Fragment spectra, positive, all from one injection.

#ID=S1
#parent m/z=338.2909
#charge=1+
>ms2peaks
321.2643 = 377 C17H37O5+ (NH3 lost); 321.2065 = 52; 303.1958 = 83; 289.1448 = 165;
275.2010 = 31; 271.1353 = 40; 261.1494 = 109; 257.1178 = 120;
247.1331 = 158; 245.1184 = 61; 243.1372 = 27; 229.1232 = 113;
215.2015 = 56; 215.1078 = 55; 201.1271 = 33; 195.1229 = 401 C8H19O5+;
187.1119 = 68; 177.1125 = 89; 173.0966 = 88; 171.1388 = 37;
161.0978 = 30; 159.1172 = 32; 151.0969 = 46 C6H15O4+; 141.0649 = 31;
133.1016 = 54 C10H13+; 133.0863 = 413; 123.1172 = 37; 107.0706 = 33;
93.1199 = 26; 89.0604 = 999; 85.1020 = 142 C6H13+
//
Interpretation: [M+NH4]+ of C17H36O5; a weak lead is 2-[2-[2-(2-nonoxyethoxy)ethoxy]ethoxy]ethanol, CCCCCCCCCOCCOCCOCCOCCO or something close to it. Likely class: Organooxygen compounds. tR 340 s.
Structure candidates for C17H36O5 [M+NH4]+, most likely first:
  2-[2-[2-(2-nonoxyethoxy)ethoxy]ethoxy]ethanol, CCCCCCCCCOCCOCCOCCOCCO, p=34%
  other, p=66%

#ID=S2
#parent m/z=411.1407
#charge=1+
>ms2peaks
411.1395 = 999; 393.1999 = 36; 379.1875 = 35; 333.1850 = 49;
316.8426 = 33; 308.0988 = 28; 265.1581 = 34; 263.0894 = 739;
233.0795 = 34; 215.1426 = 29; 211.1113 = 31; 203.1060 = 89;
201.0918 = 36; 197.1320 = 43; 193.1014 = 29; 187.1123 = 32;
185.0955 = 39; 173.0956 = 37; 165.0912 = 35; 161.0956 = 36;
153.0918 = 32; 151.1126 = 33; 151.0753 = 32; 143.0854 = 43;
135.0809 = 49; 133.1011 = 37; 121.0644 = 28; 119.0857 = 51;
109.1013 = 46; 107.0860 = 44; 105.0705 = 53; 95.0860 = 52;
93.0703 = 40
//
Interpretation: Small ions: 143.0854 C11H11+, 135.0809 C9H11O+, 133.1011 C10H13+, 119.0857 C9H11+, 109.1013 C8H13+, 107.0860 C8H11+, 105.0705 C8H9+, 95.0860 C7H11+, 93.0703 C7H9+. tR 341 s.

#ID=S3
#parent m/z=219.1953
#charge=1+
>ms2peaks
201.1641 = 373; 201.1279 = 91; 177.1279 = 24; 175.1491 = 24;
173.1331 = 109; 163.1334 = 37; 163.1118 = 40; 161.1327 = 434;
159.1171 = 155; 149.1328 = 49 C11H17+ (CH10O3 lost); 147.1172 = 35; 145.1219 = 64 C8H17O2+ (C4H10O lost);
145.1014 = 173; 135.1172 = 24; 133.1014 = 73; 131.0857 = 36;
121.1017 = 70 C9H13+ (C3H14O3 lost); 121.0652 = 27; 119.0860 = 101; 109.1018 = 28;
107.0861 = 77 C8H11+; 107.0708 = 121 C4H11O3+; 105.0703 = 84; 101.0967 = 204 C6H13O+;
95.0863 = 70 C7H11+; 93.0704 = 45 C7H9+; 89.0604 = 999; 83.0862 = 127 C6H11+;
81.0707 = 42 C6H9+
//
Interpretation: [M+H]+ of C12H26O3; a weak lead is 1-[2-(2-butoxyethoxy)ethoxy]butane, CCCCOCCOCCOCCCC or something close to it. Likely class: Organooxygen compounds. tR 341 s.

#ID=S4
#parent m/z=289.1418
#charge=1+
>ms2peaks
289.1417 = 999 C15H22NaO4+ (precursor); 271.2054 = 39; 271.1695 = 38; 257.1544 = 41;
257.1172 = 39; 253.1954 = 23; 231.1742 = 33; 229.1590 = 44;
229.1238 = 63 C15H17O2+ (H5NaO2 lost); 215.1437 = 36 C15H19O+ (H3NaO3 lost); 215.1061 = 33; 211.1124 = 28 C15H15O+ (H7NaO3 lost);
201.1281 = 21 C14H17O+ (CH5NaO3 lost); 201.0907 = 22 C13H13O2+ (C2H9NaO2 lost); 187.1118 = 42 C13H15O+; 175.1470 = 20;
173.1327 = 32 C13H17+; 173.0962 = 33 C12H13O+; 169.1008 = 25 C13H13+; 166.0977 = 26;
161.1329 = 38 C12H17+; 161.0958 = 20 C11H13O+; 159.1169 = 31 C12H15+; 153.0551 = 28 C8H9O3+;
147.1166 = 25 C11H15+; 145.1014 = 22 C11H13+; 135.1172 = 21 C10H15+; 133.1013 = 25 C10H13+;
124.0870 = 22; 123.0810 = 24 C8H11O+; 121.0649 = 23 C8H9O+; 119.0860 = 26 C9H11+;
107.0863 = 29 C8H11+; 95.0860 = 31 C7H11+; 90.9771 = 39; 81.0707 = 32 C6H9+
//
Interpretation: Ion formula probably C15H22NaO4+. A better scan would help confirm this. tR 344 s.

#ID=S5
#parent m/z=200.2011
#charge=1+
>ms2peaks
200.2011 = 999 C12H26NO+ (precursor); 130.1229 = 12 C7H16NO+ (C5H10 lost); 128.9509 = 5; 116.1074 = 30 C6H14NO+ (C6H12 lost);
102.0919 = 102 C5H12NO+ (C7H14 lost); 100.0762 = 7 C5H10NO+; 97.1020 = 6; 95.0861 = 5;
88.0763 = 162 C4H10NO+; 85.1019 = 5; 83.0863 = 7 C6H11+
//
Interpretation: Likely Dodecanamide, CCCCCCCCCCCC(N)=O or a close isomer (C12H25NO, [M+H]+). Likely class: Fatty Acyls. tR 345 s.
Structure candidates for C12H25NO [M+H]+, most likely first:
  Dodecanamide, CCCCCCCCCCCC(N)=O, p=82%
  other, p=18%

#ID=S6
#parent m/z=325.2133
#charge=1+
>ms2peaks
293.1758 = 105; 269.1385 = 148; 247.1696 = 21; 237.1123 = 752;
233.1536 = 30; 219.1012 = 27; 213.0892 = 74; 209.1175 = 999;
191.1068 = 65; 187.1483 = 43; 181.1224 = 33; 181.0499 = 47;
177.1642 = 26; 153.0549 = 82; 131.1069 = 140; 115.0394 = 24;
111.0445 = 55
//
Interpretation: Ion formula probably C15H34O5P+. A better scan would help confirm this. Some main peaks are unassigned, so the spectrum may be mixed. tR 351 s.

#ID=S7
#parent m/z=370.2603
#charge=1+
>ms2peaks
329.1753 = 42; 325.2018 = 406 C18H29O5+ (C2H7N lost); 321.1699 = 49; 310.9428 = 37;
303.1954 = 56 C19H27O3+ (CH9NO2 lost); 293.1748 = 321 C17H25O4+ (C3H11NO lost); 269.1389 = 338 C14H21O5+; 261.1487 = 62;
237.1123 = 999; 215.9369 = 34; 213.0893 = 58; 209.1176 = 782 C12H17O3+;
201.1287 = 34; 191.1075 = 60 C12H15O2+; 173.1344 = 54; 165.0934 = 36;
153.0551 = 56 C8H9O3+; 131.1069 = 65 C7H15O2+; 124.0873 = 137; 121.1014 = 52 C9H13+;
109.1016 = 43 C8H13+; 93.0703 = 43 C7H9+; 79.9737 = 35; 79.9157 = 30
//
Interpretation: Ion formula probably C20H36NO5+. tR 352 s.

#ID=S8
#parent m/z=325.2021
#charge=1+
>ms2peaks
325.2052 = 44 C18H29O5+ (precursor); 307.1702 = 21; 293.1754 = 102 C17H25O4+ (CH4O lost); 269.1389 = 199 C14H21O5+ (C4H8 lost);
251.1447 = 23; 251.1069 = 22; 237.1122 = 986 C13H17O4+ (C5H12O lost); 219.1029 = 41;
213.0895 = 37; 209.1175 = 999 C12H17O3+; 191.1076 = 67 C12H15O2+; 181.1228 = 29;
181.0493 = 64 C9H9O4+; 153.0548 = 63 C8H9O3+; 149.0965 = 25; 145.1015 = 27;
131.1066 = 81 C7H15O2+; 119.0855 = 22; 115.0394 = 31; 111.0445 = 54 C6H7O2+;
93.0703 = 27; 81.0704 = 25
//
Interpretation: Ion formula probably C18H29O5+. tR 353 s.

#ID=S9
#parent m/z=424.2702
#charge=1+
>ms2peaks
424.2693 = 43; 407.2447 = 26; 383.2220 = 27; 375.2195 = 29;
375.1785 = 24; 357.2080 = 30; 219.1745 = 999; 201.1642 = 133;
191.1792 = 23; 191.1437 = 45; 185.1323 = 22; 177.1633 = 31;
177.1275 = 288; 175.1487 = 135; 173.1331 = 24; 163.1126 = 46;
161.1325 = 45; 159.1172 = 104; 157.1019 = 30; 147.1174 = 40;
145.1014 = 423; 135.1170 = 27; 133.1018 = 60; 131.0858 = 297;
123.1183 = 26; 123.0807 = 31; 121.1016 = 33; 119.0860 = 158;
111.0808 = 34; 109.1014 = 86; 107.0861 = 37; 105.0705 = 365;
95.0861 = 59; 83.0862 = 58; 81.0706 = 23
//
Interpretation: Formula candidates: C23H38NO6+ (100% of fragment height). Assuming C23H38NO6+: fragment formulas: 219.1745 C15H23O+, 201.1642 C15H21+, 191.1437 C13H19O+, 177.1275 C12H17O+, 175.1487 C13H19+, 163.1126 C11H15O+, 161.1325 C12H17+, 159.1172 C12H15+, 147.1174 C11H15+, 145.1014 C11H13+, 133.1018 C10H13+, 131.0858 C10H11+, 119.0860 C9H11+, 109.1014 C8H13+, 105.0705 C8H9+, 95.0861 C7H11+, 83.0862 C6H11+. tR 355 s.

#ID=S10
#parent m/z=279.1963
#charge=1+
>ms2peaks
279.1965 = 999 C17H27O3+ (precursor); 261.1861 = 144 C17H25O2+ (H2O lost); 247.1694 = 555 C16H23O2+ (CH4O lost); 229.1591 = 245 C16H21O+ (CH6O2 lost);
219.1741 = 457 C15H23O+ (C2H4O2 lost); 219.1386 = 491 C14H19O2+ (C3H8O lost); 211.1488 = 82 C16H19+ (CH8O3 lost); 205.1591 = 150 C14H21O+ (C3H6O2 lost);
205.1231 = 80 C13H17O2+ (C4H10O lost); 201.1643 = 181 C15H21+ (C2H6O3 lost); 193.1223 = 139 C12H17O2+ (C5H10O lost); 191.1072 = 195 C12H15O2+ (C5H12O lost);
187.1486 = 154 C14H19+ (C3H8O3 lost); 177.1282 = 102 C12H17O+; 177.0918 = 93 C11H13O2+; 173.0969 = 84;
163.1119 = 551 C11H15O+; 159.1168 = 183 C12H15+; 149.0961 = 167 C10H13O+; 149.0236 = 223;
147.1173 = 84 C11H15+; 145.1015 = 311 C11H13+; 135.1173 = 163 C10H15+; 135.0808 = 117 C9H11O+;
133.1014 = 159 C10H13+; 131.0861 = 111 C10H11+; 123.0811 = 114 C8H11O+; 121.1016 = 137 C9H13+;
121.0652 = 92 C8H9O+; 119.0861 = 145 C9H11+; 109.1019 = 96 C8H13+; 107.0859 = 192 C8H11+;
105.0704 = 96 C8H9+; 95.0861 = 150 C7H11+; 93.0705 = 112 C7H9+; 81.0707 = 145 C6H9+
//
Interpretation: The ion is C17H27O3+. A better scan would help confirm this. tR 357 s.

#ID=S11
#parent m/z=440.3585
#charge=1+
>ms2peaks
423.3322 = 99 C22H47O7+ (NH3 lost); 283.1755 = 394 C12H27O7+; 239.1492 = 40 C10H23O6+; 195.1232 = 34;
177.1124 = 178 C8H17O4+; 133.0862 = 609 C6H13O3+; 89.0604 = 999 C4H9O2+; 87.0448 = 25;
85.1019 = 128 C6H13+
//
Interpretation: [M+NH4]+ of C22H46O7; a weak lead is CCCCCCCCCCOCCOCCOCCOCCOCCOCCO or something close to it. Likely class: Organooxygen compounds. tR 364 s.
Structure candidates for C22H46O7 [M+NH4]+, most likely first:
  CCCCCCCCCCOCCOCCOCCOCCOCCOCCO, p=45%
  CC(C)CCCCCCCOCCOCCOCCOCCOCCOCCO, p=6%
  other, p=49%

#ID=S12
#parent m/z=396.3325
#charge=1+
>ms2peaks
379.3055 = 113 C20H43O6+ (NH3 lost); 239.1492 = 704 C10H23O6+; 195.1229 = 58 C8H19O5+; 177.1124 = 107 C8H17O4+;
151.0965 = 60 C6H15O4+; 133.0862 = 740 C6H13O3+; 89.0604 = 999 C4H9O2+; 85.1019 = 122 C6H13+
//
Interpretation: [M+NH4]+ of C20H42O6; a weak lead is 2-[2-[2-[2-(2-decoxyethoxy)ethoxy]ethoxy]ethoxy]ethanol, CCCCCCCCCCOCCOCCOCCOCCOCCO or something close to it. Likely class: Organooxygen compounds. tR 365 s.
Structure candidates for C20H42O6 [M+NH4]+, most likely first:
  2-[2-[2-[2-(2-decoxyethoxy)ethoxy]ethoxy]ethoxy]ethanol, CCCCCCCCCCOCCOCCOCCOCCOCCO, p=57%
  CCCCC(C)CCCCOCCOCCOCCOCCOCCO, p=6%
  CCCCCC(CCC)COCCOCCOCCOCCOCCO, p=4%
  other, p=33%

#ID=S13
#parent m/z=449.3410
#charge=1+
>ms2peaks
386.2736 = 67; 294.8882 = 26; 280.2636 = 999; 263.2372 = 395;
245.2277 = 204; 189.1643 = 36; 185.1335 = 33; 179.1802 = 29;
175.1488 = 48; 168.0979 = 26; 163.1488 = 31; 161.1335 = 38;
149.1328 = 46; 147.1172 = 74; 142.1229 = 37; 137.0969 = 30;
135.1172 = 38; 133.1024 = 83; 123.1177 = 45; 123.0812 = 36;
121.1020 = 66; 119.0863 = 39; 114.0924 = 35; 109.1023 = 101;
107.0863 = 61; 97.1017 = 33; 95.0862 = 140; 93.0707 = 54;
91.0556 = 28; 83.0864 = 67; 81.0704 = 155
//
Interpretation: Small ions: 147.1172 C11H15+, 133.1024 C10H13+, 121.1020 C9H13+, 109.1023 C8H13+, 107.0863 C8H11+, 95.0862 C7H11+, 93.0707 C7H9+, 83.0864 C6H11+, 81.0704 C6H9+. tR 366 s.

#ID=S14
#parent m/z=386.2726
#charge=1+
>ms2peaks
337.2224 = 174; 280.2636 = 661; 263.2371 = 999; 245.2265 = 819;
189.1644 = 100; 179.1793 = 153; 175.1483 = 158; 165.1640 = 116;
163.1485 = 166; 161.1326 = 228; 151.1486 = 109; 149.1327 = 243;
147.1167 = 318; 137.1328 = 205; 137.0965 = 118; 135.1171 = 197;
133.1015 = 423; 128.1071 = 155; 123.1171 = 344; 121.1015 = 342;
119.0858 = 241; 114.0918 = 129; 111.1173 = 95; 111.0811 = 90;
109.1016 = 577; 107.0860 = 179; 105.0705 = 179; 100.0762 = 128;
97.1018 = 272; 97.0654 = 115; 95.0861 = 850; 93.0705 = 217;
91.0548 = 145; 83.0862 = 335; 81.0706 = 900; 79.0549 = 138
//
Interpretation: Formula candidates: C21H40NO3S+ (100% of fragment height). The first would be C21H39NO3S as [M+H]+. Assuming C21H40NO3S+: main product ions: 280.2636 C18H34NO+, 263.2371 C18H31O+, 245.2265 C18H29+, 189.1644 C14H21+, 179.1793 C13H23+, 175.1483 C13H19+, 165.1640 C12H21+, 163.1485 C12H19+, 161.1326 C12H17+, 151.1486 C11H19+, 149.1327 C11H17+, 147.1167 C11H15+, 137.1328 C10H17+, 137.0965 C9H13O+, 135.1171 C10H15+, 133.1015 C10H13+, 128.1071 C7H14NO+, 123.1171 C9H15+, 121.1015 C9H13+, 119.0858 C9H11+, 114.0918 C6H12NO+, 111.1173 C8H15+, 111.0811 C7H11O+, 109.1016 C8H13+, 107.0860 C8H11+, 105.0705 C8H9+, 100.0762 C5H10NO+, 97.1018 C7H13+, 97.0654 C6H9O+, 95.0861 C7H11+, 93.0705 C7H9+, 91.0548 C7H7+, 83.0862 C6H11+, 81.0706 C6H9+, 79.0549 C6H7+. tR 366 s.

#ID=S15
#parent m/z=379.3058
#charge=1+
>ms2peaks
315.1962 = 38; 239.1501 = 89 C10H23O6+; 229.2161 = 29; 223.1952 = 28;
195.1217 = 32; 177.1129 = 62 C8H17O4+; 149.0967 = 44 C10H13O+; 133.1014 = 53 C10H13+;
133.0862 = 411 C6H13O3+; 133.0655 = 28; 123.0817 = 44 C8H11O+; 121.1020 = 40 C9H13+;
107.0863 = 41 C8H11+; 105.0708 = 29; 93.0706 = 52 C7H9+; 89.0604 = 999 C4H9O2+;
87.0449 = 36; 85.1019 = 228 C6H13+; 83.0865 = 36; 81.0708 = 35
//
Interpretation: [M+H]+ of C20H42O6; a weak lead is 2-[2-[2-[2-(2-decoxyethoxy)ethoxy]ethoxy]ethoxy]ethanol, CCCCCCCCCCOCCOCCOCCOCCOCCO or something close to it. Likely class: Organooxygen compounds. tR 367 s.
Structure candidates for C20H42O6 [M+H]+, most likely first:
  2-[2-[2-[2-(2-decoxyethoxy)ethoxy]ethoxy]ethoxy]ethanol, CCCCCCCCCCOCCOCCOCCOCCOCCO, p=62%
  CCCCCCC(C)CCOCCOCCOCCOCCOCCO, p=6%
  other, p=32%

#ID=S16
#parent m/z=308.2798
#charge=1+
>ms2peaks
291.2532 = 62 C16H35O4+ (NH3 lost); 151.0967 = 999 C6H15O4+; 133.0862 = 181; 107.0708 = 55 C4H11O3+;
89.0604 = 989; 85.1019 = 176 C6H13+
//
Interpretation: [M+NH4]+ of C16H34O4; a weak lead is 2-[2-(2-decoxyethoxy)ethoxy]ethanol, CCCCCCCCCCOCCOCCOCCO or something close to it. Likely class: Organooxygen compounds. tR 367 s.
Structure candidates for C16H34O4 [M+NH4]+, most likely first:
  2-[2-(2-decoxyethoxy)ethoxy]ethanol, CCCCCCCCCCOCCOCCOCCO, p=56%
  2-[2-[2-(8-methylnonoxy)ethoxy]ethoxy]ethanol, CC(C)CCCCCCCOCCOCCOCCO, p=11%
  other, p=33%

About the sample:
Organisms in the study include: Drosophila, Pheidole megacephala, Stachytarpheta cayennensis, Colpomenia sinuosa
Instrument: Q Exactive
Sample: method: C18 reverse phase, positive mode, Q Exactive; extract: methanol (100%); latitude and longitude as deposited: 21.62 N, 158.01 W; material: seawater dissolved organic matter
Study: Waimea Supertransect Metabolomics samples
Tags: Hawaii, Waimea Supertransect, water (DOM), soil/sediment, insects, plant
